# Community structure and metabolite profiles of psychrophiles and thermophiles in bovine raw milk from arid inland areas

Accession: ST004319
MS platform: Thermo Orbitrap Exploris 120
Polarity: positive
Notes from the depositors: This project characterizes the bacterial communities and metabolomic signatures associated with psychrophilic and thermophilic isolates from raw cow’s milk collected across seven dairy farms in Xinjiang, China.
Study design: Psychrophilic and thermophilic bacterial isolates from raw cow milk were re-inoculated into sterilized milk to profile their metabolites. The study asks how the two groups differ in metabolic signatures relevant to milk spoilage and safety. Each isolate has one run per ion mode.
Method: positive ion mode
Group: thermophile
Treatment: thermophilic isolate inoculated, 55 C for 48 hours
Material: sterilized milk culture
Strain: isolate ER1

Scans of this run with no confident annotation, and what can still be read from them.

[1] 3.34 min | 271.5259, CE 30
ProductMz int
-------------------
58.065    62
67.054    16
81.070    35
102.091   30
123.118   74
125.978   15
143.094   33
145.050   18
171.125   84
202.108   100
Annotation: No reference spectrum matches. No confident formula. Small ions: 67.054 C5H7+, 58.065 C3H8N+. The spectrum may be mixed.

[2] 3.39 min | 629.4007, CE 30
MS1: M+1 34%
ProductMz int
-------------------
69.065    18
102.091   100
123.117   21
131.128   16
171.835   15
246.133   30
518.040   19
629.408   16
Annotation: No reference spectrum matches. Ranked ion formulas (unconfirmed): C32H57N2O10+ 0.32. Small ions: 123.117 C9H15+, 102.091 C5H12NO+.

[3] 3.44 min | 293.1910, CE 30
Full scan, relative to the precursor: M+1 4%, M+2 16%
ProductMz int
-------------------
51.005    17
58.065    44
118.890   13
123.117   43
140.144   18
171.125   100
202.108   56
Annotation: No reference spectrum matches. No confident formula. Small ions: 123.117 C9H15+, 58.065 C3H8N+.

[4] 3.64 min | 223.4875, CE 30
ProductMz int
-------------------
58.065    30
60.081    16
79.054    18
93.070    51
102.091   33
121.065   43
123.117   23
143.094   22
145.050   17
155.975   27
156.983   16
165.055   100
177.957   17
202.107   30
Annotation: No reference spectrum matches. No confident formula. The spectrum may be mixed.

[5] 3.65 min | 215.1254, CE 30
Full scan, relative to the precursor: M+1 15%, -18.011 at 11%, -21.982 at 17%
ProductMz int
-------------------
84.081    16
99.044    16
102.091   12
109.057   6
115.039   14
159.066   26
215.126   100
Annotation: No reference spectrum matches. No confident formula. Small ions: 84.081 C5H10N+. Possible markers: 84.081 (lysine or pipecolate immonium).

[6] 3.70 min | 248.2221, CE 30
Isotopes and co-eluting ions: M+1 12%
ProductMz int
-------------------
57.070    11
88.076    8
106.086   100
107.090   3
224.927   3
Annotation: Likely formula C13H29NO3 ([M+H]+, ion C13H30NO3+). (p = 0.82).
Peak formulas, by exact mass: 106.086 = C4H12NO2+; 88.076 = C4H10NO+; 57.070 = C4H9+

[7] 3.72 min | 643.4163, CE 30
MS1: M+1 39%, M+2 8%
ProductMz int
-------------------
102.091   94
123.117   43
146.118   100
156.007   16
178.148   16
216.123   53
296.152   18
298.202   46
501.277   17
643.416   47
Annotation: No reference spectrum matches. No confident formula. Small ions: 146.118 C7H16NO2+, 123.117 C9H15+, 102.091 C5H12NO+.

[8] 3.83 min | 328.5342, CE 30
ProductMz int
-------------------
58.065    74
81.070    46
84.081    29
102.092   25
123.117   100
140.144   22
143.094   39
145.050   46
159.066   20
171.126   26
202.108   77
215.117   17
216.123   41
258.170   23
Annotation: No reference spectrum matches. No confident formula. Small ions: 123.117 C9H15+, 102.092 C5H12NO+, 84.081 C5H10N+, 81.070 C6H9+, 58.065 C3H8N+. Possible markers: 84.081 (lysine or pipecolate immonium). The spectrum may be mixed.

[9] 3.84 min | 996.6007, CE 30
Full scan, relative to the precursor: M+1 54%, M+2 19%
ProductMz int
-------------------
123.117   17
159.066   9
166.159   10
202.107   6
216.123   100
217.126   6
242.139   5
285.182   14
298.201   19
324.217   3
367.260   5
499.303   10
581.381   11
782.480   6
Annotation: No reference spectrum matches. No confident formula. Small ions: 166.159 C11H20N+, 159.066 C7H11O4+, 123.117 C9H15+.

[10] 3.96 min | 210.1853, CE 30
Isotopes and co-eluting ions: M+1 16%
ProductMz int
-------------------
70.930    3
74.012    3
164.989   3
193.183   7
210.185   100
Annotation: Best ion formula, uncertain: C13H24NO+.

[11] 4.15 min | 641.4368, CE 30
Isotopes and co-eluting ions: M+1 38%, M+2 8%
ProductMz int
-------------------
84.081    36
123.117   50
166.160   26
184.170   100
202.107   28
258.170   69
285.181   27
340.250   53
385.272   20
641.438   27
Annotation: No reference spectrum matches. No confident formula. Small ions: 166.160 C11H20N+, 123.117 C9H15+, 84.081 C5H10N+. Possible markers: 84.081 (lysine or pipecolate immonium).

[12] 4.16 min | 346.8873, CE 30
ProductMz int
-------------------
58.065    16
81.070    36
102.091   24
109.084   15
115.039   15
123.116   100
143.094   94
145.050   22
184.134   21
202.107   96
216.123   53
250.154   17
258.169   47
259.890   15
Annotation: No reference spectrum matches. No confident formula. Small ions: 145.050 C6H9O4+, 123.116 C9H15+, 115.039 C5H7O3+, 102.091 C5H12NO+, 81.070 C6H9+, 58.065 C3H8N+. The spectrum may be mixed.

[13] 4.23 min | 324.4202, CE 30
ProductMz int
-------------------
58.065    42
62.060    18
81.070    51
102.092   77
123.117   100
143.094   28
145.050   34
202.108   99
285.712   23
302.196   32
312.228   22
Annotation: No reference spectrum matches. No confident formula. Small ions: 123.117 C9H15+, 102.092 C5H12NO+, 81.070 C6H9+, 62.060 C2H8NO+, 58.065 C3H8N+. The spectrum may be mixed.

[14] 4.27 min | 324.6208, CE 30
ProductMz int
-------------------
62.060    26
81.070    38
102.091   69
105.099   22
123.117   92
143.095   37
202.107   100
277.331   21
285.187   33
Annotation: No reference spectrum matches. No confident formula. Small ions: 123.117 C9H15+, 102.091 C5H12NO+, 81.070 C6H9+, 62.060 C2H8NO+. The spectrum may be mixed.

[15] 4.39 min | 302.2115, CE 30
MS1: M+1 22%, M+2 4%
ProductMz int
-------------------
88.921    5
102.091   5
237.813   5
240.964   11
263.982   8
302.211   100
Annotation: Best ion formula, uncertain: C19H28NO2+.

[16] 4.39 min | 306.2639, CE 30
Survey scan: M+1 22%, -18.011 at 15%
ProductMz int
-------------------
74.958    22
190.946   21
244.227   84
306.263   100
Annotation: Best ion formula, uncertain: C16H36NO4+. (p = 0.71).
Peak formulas, by exact mass: 306.263 = precursor; 244.227 = C14H30NO2+ (C2H6O2 lost)
Structure candidates for C16H35NO4 [M+H]+, most likely first: OCCCCCCCCCCN(CCO)CCOCCO (in silico), p=0.10; 2-[2-[2-(2-hydroxyethoxy)ethyl-octylamino]ethoxy]ethanol, CCCCCCCCN(CCOCCO)CCOCCO, p=0.05; not listed, p=0.85

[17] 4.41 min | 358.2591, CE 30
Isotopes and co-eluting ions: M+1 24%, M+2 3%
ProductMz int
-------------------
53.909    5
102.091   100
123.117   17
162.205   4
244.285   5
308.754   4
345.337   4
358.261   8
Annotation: Likely formula C19H35NO5 ([M+H]+, ion C19H36NO5+). A better scan would help confirm this. (p = 0.88).
Peak formulas, by exact mass: 358.261 = precursor; 123.117 = C9H15+; 102.091 = C5H12NO+
Structure candidates for C19H35NO5 [M+H]+, most likely first: CCC(CC)(C(=O)OC)C(=O)OCCN1C(C)(C)CC(O)CC1(C)C, p=0.15; CCCCOC(=O)CCC(=O)OCCN1C(C)(C)CC(O)CC1(C)C (in silico), p=0.12; not listed, p=0.73

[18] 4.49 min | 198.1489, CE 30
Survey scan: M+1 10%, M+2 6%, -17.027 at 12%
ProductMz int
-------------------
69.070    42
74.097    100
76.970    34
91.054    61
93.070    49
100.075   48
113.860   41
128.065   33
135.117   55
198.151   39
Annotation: Composition C11H20NO2+; not identified further. A better scan would help confirm this. (p = 0.94).
Peak formulas, by exact mass: 198.151 = precursor; 135.117 = C10H15+ (CH5NO2 lost); 100.075 = C5H10NO+ (C6H10O lost); 93.070 = C7H9+; 91.054 = C7H7+; 74.097 = C4H12N+; 69.070 = C5H9+

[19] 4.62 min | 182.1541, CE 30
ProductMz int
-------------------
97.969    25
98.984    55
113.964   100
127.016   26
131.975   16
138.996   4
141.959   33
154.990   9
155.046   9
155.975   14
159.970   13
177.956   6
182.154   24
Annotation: Composition C11H20NO+; not identified further. This ion alone may not settle the call. Much of the strong signal is not assigned to this ion. The spectrum may be mixed.

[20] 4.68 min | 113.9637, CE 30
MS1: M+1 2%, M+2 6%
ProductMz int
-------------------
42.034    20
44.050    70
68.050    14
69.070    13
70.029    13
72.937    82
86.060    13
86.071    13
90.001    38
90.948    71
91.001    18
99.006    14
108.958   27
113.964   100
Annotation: Probably not a sample metabolite as such: iron adduct ion, FeC2H4NO+. (p = 0.97)

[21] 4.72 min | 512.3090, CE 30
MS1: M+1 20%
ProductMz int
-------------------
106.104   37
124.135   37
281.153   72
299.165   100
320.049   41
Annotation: Best ion formula, uncertain: C31H43O6+. What was isolated is the M+1 isotope of that ion. (p = 0.83)

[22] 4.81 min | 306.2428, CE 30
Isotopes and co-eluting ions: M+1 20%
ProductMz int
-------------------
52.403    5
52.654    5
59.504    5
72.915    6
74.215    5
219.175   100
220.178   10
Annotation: Composition C19H32NO2+; not identified further. Likely class: Benzene and substituted derivatives. (p = 0.99).
Peak formulas, by exact mass: 219.175 = C15H23O+ (C4H9NO lost)

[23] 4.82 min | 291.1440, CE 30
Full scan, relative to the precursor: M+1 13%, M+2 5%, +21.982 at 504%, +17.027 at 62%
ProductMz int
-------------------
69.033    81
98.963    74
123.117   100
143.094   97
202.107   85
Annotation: Best ion formula, uncertain: C13H23O7+. A better scan would help confirm this.

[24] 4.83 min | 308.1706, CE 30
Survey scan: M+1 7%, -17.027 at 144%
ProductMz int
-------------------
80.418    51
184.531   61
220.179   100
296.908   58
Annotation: Composition C13H26NO7+; not identified further. This ion alone may not settle the call. Much of the strong signal is not assigned to this ion.

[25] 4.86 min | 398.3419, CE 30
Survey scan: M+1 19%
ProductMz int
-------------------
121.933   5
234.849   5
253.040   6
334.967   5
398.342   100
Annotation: Best ion formula, uncertain: C27H44NO+. This ion alone may not settle the call.

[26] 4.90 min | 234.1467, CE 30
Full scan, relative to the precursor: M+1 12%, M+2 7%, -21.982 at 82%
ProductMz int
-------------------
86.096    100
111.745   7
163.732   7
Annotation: Composition C12H21NNaO2+; not identified further. This ion alone may not settle the call. (p = 0.94).
Peak formulas, by exact mass: 86.096 = C5H12N+

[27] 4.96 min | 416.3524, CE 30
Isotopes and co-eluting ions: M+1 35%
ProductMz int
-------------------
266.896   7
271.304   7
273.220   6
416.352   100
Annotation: Best ion formula, uncertain: C27H46NO2+.

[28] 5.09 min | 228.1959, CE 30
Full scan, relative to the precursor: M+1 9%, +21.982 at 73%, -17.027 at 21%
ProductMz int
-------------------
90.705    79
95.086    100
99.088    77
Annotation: Composition C13H26NO2+; not identified further. A better scan would help confirm this. Much of the strong signal is not assigned to this ion.

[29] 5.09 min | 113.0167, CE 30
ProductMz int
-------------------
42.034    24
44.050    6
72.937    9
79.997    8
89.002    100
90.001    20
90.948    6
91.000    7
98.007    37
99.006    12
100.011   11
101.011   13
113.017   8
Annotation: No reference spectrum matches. No confident formula. The spectrum may be mixed.
